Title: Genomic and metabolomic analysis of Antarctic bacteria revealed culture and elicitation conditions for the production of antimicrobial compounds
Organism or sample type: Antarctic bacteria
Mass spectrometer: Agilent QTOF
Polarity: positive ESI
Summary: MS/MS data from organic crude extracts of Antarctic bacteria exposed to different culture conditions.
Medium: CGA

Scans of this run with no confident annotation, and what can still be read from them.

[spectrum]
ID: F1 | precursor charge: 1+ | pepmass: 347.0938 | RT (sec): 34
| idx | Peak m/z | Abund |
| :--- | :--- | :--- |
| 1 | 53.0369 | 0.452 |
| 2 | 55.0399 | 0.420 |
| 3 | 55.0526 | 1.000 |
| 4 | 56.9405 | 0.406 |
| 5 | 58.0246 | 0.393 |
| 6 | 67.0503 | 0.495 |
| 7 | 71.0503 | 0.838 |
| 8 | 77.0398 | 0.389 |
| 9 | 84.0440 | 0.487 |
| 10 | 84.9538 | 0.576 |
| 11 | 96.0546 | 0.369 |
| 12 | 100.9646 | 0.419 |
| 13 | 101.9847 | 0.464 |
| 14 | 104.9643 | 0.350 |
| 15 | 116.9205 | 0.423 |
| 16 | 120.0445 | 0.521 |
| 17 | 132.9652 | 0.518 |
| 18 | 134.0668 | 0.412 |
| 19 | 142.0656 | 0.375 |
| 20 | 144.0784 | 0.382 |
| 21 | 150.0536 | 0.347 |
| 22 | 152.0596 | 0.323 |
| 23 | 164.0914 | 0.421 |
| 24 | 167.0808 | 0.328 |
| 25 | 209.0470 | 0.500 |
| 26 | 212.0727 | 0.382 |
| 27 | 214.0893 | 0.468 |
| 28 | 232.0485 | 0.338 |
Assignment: By mass alone: 71.0503 C4H7O+, 55.0526 C4H7+. No formula scored well. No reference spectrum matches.

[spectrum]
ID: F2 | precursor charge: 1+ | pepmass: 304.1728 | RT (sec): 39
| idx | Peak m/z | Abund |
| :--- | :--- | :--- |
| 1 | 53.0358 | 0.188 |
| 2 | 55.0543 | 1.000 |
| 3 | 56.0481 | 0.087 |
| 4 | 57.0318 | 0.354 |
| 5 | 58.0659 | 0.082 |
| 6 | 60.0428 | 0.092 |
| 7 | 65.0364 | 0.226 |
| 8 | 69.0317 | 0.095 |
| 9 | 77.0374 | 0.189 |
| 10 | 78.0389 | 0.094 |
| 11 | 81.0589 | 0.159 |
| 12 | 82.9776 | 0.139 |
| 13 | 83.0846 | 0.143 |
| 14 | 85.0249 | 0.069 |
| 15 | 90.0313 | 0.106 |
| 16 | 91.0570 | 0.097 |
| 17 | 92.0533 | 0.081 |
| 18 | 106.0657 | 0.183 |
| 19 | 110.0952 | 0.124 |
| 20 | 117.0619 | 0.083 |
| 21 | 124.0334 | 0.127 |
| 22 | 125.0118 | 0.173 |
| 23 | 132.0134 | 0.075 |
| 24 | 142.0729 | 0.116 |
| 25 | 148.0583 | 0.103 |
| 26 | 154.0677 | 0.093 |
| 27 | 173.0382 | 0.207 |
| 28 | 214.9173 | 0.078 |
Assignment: By mass alone: 83.0846 C6H11+, 60.0428 C2H6NO+, 58.0659 C3H8N+, 57.0318 C3H5O+, 56.0481 C3H6N+, 55.0543 C4H7+. No formula scored well. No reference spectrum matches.

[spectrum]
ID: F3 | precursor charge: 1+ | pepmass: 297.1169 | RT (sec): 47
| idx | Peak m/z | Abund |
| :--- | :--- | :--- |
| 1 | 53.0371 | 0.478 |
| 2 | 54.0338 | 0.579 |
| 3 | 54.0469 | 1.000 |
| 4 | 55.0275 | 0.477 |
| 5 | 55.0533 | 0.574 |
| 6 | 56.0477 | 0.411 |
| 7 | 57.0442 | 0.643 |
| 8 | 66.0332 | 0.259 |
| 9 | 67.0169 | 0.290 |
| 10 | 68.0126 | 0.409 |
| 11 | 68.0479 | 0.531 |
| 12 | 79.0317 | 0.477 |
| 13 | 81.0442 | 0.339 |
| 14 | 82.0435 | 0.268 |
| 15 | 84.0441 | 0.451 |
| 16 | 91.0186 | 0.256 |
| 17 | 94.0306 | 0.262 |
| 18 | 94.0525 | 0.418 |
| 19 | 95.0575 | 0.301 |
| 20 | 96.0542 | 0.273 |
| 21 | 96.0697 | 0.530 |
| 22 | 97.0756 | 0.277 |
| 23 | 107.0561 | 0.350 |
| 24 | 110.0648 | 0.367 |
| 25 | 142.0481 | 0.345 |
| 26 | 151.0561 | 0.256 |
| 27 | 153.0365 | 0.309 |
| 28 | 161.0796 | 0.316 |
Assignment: By mass alone: 68.0126 C3H2NO+, 57.0442 C2H5N2+, 56.0477 C3H6N+, 55.0533 C4H7+, 55.0275 C2H3N2+, 54.0338 C3H4N+. No formula scored well. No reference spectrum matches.

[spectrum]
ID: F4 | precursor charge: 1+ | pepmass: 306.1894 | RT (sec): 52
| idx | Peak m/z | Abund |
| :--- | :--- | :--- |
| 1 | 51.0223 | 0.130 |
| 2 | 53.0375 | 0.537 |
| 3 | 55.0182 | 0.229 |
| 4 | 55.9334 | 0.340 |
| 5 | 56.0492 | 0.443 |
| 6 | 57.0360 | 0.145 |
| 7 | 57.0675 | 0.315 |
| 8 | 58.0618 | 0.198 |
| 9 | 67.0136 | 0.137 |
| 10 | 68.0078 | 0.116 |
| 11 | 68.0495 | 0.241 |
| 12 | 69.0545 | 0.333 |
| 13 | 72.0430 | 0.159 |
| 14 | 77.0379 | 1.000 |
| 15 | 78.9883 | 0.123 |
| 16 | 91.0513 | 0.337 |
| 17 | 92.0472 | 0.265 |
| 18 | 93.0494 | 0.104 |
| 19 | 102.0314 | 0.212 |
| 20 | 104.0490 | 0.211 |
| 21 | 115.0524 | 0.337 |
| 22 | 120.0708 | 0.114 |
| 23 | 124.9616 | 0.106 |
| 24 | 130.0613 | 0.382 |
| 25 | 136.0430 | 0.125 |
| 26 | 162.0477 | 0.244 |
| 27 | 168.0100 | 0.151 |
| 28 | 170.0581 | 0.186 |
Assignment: By mass alone: 72.0430 C3H6NO+, 68.0495 C4H6N+, 56.0492 C3H6N+, 55.0182 C3H3O+. Tentative formulas, best first: C14H28NO6+, score 0.35. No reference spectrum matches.

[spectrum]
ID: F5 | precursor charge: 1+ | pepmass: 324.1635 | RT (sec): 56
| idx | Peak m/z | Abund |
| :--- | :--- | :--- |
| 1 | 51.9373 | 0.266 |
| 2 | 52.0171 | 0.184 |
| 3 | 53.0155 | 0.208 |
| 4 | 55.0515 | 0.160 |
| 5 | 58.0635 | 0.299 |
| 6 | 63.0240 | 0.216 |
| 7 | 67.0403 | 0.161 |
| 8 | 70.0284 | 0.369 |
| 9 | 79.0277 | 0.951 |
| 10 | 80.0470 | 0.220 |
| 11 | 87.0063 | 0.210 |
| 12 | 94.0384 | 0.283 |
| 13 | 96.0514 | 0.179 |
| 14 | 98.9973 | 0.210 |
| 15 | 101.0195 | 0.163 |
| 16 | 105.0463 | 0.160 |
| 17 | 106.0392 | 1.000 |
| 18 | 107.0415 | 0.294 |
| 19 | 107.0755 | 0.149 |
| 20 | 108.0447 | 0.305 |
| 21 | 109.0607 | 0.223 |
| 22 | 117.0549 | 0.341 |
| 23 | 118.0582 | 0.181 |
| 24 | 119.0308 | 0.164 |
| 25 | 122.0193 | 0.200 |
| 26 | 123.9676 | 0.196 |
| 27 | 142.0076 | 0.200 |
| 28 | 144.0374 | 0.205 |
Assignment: By mass alone: 87.0063 C3H3O3+, 70.0284 C3H4NO+, 58.0635 C3H8N+, 52.0171 C3H2N+. No formula scored well. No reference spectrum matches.

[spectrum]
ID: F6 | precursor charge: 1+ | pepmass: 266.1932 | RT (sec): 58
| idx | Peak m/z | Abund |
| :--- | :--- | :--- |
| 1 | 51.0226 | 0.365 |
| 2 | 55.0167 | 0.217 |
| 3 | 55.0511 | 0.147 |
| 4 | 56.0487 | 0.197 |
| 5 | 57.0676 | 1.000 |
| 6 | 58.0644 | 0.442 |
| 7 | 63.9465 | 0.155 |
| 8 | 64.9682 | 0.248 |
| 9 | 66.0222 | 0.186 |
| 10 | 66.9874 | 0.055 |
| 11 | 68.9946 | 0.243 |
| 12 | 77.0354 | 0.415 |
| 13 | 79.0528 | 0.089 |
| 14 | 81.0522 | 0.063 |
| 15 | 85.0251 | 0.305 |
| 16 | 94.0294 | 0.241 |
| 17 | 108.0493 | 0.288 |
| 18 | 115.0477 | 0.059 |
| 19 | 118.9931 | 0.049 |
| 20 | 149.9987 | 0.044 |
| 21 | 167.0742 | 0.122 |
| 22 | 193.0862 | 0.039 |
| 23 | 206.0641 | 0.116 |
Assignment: By mass alone: 58.0644 C3H8N+, 56.0487 C3H6N+, 55.0167 C3H3O+. No formula scored well. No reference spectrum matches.

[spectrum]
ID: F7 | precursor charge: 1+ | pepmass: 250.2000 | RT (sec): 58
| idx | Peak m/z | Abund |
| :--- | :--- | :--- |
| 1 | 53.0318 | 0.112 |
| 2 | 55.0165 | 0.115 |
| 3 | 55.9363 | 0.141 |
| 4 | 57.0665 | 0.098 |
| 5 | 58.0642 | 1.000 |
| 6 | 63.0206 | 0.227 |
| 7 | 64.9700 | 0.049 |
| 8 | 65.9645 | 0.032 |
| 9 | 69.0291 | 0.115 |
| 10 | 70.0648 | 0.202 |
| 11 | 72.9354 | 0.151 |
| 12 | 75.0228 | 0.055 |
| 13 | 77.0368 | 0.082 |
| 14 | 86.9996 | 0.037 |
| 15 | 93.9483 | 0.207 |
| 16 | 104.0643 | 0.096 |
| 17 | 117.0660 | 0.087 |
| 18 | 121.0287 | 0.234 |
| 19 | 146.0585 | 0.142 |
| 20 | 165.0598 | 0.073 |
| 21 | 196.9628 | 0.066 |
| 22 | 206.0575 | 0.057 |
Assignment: By mass alone: 58.0642 C3H8N+. Tentative formulas, best first: C12H28NO4+, score 0.15. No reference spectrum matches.

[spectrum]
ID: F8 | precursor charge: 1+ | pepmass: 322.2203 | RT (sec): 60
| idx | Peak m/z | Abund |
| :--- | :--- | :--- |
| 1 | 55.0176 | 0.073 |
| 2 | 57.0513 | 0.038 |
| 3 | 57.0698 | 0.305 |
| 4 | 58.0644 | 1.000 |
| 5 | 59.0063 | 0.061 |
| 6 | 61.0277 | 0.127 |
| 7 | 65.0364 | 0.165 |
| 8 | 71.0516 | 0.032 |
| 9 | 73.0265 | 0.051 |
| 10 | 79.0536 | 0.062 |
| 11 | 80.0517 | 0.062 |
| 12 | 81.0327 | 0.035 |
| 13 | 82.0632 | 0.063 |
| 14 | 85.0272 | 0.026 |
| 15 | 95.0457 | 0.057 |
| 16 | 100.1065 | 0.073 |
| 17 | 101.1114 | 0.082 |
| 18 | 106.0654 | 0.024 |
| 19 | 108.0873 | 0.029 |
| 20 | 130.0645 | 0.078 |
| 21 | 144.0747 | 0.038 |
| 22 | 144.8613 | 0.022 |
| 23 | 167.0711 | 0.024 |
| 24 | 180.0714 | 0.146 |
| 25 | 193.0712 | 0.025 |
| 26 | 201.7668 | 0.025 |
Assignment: By mass alone: 73.0265 C3H5O2+, 61.0277 C2H5O2+, 58.0644 C3H8N+, 57.0698 C4H9+, 55.0176 C3H3O+. Tentative formulas, best first: C15H32NO6+, score 0.37. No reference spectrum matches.
